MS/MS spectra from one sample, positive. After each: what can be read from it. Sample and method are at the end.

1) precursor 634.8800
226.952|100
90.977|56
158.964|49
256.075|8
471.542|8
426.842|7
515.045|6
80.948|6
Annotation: Reads as inorganic or metal-containing ion. Estimated probability 0.80. Retention 17 s.

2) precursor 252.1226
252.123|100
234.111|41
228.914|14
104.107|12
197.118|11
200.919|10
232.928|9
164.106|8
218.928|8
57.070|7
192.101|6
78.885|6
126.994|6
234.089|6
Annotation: Ion C13H18NO4+, likely [M+H]+ of C13H17NO4; structure open. Estimated probability 0.81. Retention 19 s.
Ranked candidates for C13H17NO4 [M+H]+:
CC1(C)CC(=O)C2=C(C1)NC(=O)C(CC(=O)O)C2: 0.13
something else: 0.87
Annotated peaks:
57.070: C4H9+
104.107: C5H14NO+
164.106: C10H14NO+ (C3H4O3 lost)
192.101: C11H14NO2+ (C2H4O2 lost)
197.118: C11H17O3+ (C2HNO lost)
234.089: C13H14O4+•
234.111: C13H16NO3+ (H2O lost)
252.123: precursor

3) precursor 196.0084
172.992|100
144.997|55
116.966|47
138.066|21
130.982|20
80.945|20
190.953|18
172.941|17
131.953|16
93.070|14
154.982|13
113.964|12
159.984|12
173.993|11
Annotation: Reads as inorganic or metal-containing ion. Estimated probability 0.80. Retention 20 s.

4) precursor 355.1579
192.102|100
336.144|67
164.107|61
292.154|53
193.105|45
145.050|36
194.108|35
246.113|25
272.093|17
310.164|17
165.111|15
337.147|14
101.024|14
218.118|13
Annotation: By mass alone: 101.024 C4H5O3+. Retention 42 s.

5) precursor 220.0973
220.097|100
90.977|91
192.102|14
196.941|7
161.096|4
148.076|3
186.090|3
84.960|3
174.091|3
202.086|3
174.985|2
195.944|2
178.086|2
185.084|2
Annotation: Best ion formula, uncertain: C12H14NO3+. Retention 72 s.

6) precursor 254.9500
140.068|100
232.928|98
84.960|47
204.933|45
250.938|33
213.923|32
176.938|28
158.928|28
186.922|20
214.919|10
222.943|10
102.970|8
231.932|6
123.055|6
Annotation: Reads as inorganic or metal-containing ion. Estimated probability 0.80. Retention 111 s.

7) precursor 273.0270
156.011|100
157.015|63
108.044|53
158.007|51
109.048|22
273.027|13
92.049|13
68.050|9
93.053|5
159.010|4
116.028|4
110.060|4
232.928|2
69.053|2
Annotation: By mass alone: 92.049 C6H6N+, 68.050 C4H6N+. Retention 131 s.

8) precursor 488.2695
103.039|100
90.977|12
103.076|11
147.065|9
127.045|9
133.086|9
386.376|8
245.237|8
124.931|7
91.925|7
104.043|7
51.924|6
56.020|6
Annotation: Ion C20H42NO12+, likely [M+NH4]+ of C20H38O12; structure open. This scan alone may not settle the call. Estimated probability 0.72. Retention 135 s.
Annotated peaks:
103.039: C4H7O3+
103.076: C5H11O2+
133.086: C6H13O3+
147.065: C6H11O4+

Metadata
Mass spectrometer: Q Exactive
Preparation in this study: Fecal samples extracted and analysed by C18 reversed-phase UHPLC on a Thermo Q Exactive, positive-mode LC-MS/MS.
Sample metadata: material: standard mix; run type: standard
Project: ONR MouseStudy
MassIVE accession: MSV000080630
